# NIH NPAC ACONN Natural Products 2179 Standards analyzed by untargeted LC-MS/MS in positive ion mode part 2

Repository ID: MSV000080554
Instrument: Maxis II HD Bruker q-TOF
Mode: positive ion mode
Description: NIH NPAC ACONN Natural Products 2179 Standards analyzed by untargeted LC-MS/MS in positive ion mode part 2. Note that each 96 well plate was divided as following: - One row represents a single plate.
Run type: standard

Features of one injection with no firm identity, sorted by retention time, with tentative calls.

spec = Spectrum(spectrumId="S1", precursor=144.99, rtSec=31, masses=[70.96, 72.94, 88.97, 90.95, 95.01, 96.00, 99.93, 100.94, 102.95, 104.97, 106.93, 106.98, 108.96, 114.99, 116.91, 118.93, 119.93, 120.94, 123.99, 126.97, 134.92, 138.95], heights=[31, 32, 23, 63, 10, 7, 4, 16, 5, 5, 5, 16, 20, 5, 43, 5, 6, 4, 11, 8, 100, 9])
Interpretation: Likely inorganic or metal-containing ion. (p = 0.80)

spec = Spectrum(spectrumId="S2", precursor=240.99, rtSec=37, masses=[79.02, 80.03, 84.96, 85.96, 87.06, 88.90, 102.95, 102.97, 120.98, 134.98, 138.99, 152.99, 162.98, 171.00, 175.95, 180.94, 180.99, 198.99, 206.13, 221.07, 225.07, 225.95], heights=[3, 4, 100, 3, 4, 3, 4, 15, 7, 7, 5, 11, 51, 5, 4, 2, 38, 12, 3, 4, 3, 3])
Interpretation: Likely inorganic or metal-containing ion. (p = 0.80)

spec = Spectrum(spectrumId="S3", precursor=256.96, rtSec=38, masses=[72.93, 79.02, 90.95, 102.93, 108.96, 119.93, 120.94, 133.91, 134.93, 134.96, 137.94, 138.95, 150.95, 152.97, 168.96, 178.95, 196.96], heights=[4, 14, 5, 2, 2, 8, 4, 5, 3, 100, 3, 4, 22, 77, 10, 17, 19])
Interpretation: Likely inorganic or metal-containing ion. (p = 0.80)

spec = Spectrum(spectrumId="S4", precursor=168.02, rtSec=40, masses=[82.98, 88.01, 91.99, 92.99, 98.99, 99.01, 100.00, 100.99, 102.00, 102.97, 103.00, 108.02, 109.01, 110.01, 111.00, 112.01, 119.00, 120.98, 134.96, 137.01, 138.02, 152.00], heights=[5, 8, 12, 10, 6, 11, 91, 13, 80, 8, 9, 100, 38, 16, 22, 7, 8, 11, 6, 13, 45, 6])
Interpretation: Likely magnesium adduct ion: MgC5H8N2OS+. (p = 0.67)

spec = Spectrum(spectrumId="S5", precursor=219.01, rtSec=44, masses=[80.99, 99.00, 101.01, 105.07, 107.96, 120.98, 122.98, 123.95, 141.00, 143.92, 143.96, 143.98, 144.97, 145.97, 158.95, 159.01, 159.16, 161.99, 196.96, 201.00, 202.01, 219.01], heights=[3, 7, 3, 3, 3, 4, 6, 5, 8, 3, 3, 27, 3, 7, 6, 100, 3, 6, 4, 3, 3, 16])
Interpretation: Likely inorganic or metal-containing ion. This scan alone may not settle the call. (p = 0.64)

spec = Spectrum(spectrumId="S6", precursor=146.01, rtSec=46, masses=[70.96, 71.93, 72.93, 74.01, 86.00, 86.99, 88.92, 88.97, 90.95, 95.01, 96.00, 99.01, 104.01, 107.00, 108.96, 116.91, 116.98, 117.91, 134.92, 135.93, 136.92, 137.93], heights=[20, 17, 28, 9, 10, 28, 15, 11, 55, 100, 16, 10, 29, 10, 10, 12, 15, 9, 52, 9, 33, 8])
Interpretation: Likely inorganic or metal-containing ion. (p = 0.80)

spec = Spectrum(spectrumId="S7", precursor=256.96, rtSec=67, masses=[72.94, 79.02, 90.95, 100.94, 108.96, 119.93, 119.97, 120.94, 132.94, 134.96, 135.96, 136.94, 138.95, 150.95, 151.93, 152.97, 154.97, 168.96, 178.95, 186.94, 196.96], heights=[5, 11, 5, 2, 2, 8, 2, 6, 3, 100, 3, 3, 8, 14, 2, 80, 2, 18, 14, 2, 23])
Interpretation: Likely inorganic or metal-containing ion. (p = 0.80)

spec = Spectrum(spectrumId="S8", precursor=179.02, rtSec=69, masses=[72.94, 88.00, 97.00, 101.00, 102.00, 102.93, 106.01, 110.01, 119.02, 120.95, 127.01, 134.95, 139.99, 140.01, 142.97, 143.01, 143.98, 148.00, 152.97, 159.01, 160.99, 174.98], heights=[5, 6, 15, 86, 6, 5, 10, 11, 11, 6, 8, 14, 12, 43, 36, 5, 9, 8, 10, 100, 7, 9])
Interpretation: Ion formula probably C4H12NaO2S2+. This scan alone may not settle the call.

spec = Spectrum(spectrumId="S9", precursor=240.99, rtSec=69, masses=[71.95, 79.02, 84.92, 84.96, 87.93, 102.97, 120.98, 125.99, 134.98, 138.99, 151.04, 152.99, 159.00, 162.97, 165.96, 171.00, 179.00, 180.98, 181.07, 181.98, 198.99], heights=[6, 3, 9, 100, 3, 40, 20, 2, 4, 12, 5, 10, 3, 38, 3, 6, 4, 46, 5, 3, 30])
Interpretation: Likely inorganic or metal-containing ion. (p = 0.80)

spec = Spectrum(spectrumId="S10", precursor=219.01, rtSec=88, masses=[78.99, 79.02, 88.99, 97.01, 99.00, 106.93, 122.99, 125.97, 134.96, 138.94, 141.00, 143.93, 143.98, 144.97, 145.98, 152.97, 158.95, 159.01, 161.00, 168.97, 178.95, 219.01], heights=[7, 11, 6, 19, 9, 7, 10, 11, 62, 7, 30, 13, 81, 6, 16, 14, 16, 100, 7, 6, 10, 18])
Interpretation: Likely inorganic or metal-containing ion. This scan alone may not settle the call. (p = 0.62)

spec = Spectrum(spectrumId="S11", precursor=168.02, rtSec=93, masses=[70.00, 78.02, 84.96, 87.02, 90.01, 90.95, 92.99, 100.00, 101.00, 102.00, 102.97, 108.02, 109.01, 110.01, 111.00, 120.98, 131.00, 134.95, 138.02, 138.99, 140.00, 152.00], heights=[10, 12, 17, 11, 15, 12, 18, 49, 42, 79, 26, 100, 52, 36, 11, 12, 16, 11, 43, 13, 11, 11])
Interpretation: Likely magnesium adduct ion: MgC5H8N2OS+. (p = 0.67)

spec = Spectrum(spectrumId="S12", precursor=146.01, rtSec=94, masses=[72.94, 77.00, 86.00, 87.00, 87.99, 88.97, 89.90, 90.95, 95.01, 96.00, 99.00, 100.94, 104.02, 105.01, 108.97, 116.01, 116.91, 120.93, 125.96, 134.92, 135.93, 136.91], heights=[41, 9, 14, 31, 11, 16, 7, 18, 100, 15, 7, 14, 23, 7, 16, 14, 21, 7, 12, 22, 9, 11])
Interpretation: Likely inorganic or metal-containing ion. This scan alone may not settle the call. (p = 0.66)

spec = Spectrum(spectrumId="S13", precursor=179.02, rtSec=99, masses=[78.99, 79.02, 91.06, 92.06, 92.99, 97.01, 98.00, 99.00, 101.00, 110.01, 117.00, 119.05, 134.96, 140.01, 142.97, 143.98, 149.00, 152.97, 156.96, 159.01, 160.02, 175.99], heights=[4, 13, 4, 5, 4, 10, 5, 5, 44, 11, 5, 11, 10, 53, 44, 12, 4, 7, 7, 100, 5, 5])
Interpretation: Ion formula probably C4H12NaO2S2+. This scan alone may not settle the call.

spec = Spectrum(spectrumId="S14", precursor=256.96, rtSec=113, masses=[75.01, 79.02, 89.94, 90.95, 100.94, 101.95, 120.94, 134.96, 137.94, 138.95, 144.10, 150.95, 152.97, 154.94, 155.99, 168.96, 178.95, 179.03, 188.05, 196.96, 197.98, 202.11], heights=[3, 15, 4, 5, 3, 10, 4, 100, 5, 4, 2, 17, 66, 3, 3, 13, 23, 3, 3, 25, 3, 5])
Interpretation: Likely inorganic or metal-containing ion. (p = 0.80)

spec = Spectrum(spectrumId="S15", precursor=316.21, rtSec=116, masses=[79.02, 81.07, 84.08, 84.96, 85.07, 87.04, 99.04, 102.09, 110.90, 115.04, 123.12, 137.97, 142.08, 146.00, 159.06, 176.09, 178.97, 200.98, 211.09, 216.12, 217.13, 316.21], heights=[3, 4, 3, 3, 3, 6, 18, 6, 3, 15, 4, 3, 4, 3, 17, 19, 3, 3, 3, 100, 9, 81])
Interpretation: Tentatively COC(=O)CCC(=O)OCCN1C(C)(C)CC(O)CC1(C)C (C16H29NO5, [M+H]+). (p = 0.62).
Possible structures for C16H29NO5 [M+H]+ (probability): COC(=O)CCC(=O)OCCN1C(C)(C)CC(O)CC1(C)C: 62%; C=C(CC(=O)OC)OOCCN1C(C)(C)CC(O)CC1(C)C: 6%; COC(=O)CCC(=O)OCCN1C(C)(C)CCC(O)C1(C)C: 3%; none of these: 29%

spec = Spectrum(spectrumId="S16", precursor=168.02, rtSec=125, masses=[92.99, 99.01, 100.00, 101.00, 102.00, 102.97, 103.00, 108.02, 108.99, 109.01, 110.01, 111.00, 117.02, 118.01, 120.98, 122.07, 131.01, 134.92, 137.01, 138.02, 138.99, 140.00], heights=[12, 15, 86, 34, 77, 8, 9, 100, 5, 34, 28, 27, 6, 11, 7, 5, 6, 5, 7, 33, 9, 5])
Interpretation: Likely magnesium adduct ion: MgC5H8N2OS+. (p = 0.67)

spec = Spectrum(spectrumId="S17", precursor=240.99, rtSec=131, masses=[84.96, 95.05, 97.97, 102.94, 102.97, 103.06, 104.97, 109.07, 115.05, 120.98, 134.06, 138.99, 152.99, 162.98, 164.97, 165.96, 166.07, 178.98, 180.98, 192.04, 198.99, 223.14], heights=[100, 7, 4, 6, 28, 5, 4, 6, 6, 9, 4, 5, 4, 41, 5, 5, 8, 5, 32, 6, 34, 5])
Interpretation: Likely inorganic or metal-containing ion. This scan alone may not settle the call. (p = 0.67)

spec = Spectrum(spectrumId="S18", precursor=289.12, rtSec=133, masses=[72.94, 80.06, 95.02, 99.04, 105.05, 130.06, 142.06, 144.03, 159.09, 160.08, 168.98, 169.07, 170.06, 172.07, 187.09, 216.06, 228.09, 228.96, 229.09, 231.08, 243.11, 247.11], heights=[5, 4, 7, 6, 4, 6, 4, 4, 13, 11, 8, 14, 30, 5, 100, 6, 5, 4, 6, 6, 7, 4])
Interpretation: Likely formula C15H16N2O4 ([M+H]+, ion C15H17N2O4+). (p = 0.90).
Possible structures for C15H16N2O4 [M+H]+ (probability): methyl (2S)-2-acetamido-3-(1-formylindol-3-yl)propanoate, COC(=O)C(Cc1cn(C=O)c2ccccc12)NC(C)=O: 11%; none of these: 89%

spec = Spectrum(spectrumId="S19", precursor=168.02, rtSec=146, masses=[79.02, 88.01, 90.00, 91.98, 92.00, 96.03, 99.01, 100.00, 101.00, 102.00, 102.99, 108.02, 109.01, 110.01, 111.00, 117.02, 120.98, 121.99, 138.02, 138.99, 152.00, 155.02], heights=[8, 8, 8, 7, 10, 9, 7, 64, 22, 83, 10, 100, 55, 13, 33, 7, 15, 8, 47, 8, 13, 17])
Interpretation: Likely magnesium adduct ion: MgC5H8N2OS+. (p = 0.67)

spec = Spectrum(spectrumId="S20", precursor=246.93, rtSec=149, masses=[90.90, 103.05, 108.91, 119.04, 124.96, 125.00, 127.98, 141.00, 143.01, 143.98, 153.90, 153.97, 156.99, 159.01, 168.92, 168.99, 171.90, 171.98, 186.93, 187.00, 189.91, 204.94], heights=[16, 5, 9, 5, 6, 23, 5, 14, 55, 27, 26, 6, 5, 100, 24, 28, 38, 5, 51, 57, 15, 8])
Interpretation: Likely inorganic or metal-containing ion. This scan alone may not settle the call. (p = 0.77)

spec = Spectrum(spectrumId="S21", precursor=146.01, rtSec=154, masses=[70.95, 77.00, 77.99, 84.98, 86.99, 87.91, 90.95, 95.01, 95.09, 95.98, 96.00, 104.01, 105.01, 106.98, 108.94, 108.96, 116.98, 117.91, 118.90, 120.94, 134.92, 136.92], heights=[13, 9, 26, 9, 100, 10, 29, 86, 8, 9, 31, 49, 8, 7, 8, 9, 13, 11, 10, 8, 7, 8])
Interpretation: Likely inorganic or metal-containing ion. This scan alone may not settle the call. (p = 0.69)

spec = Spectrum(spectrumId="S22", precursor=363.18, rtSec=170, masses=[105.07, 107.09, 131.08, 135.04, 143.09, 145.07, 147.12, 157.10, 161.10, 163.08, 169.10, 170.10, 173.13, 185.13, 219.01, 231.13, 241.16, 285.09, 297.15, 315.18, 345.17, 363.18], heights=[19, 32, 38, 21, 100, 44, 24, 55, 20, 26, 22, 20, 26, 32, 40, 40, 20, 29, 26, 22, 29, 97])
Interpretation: [M+H]+ of C20H26O6: CC1CCC23COC(=O)C2=CC(O)CC3C1(C)CCC1=CC(O)OC1=O.
